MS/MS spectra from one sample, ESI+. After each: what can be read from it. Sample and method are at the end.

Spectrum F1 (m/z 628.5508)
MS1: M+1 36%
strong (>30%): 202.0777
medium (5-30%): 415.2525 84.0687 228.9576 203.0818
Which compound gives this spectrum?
Tentative composition C37H74NO6+. A better scan would help confirm this. Retention 21.8 min. CE 23.

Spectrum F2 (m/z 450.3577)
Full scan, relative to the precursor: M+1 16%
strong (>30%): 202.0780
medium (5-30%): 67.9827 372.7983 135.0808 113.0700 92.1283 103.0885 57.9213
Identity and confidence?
Tentative composition C27H48NO4+. Retention 21.8 min. CE 23.

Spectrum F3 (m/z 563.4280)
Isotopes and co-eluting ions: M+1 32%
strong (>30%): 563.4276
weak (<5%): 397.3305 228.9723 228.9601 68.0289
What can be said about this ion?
Tentative composition C32H60NaO6+. Retention 21.8 min. CE 23.

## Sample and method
Organism: Homo sapiens
Acquired on: Thermo Orbitrap Exploris 240
Strain: HFF-hTERT fibroblasts
Time: 24 hours post infection
Treatment: mock infection
Material: cultured fibroblast cells
This injection: chromatography: Reversed phase; Phenomenex Kinetex C18 (100 x 2.1mm,2.6um); infection status: Uninfected
Dataset: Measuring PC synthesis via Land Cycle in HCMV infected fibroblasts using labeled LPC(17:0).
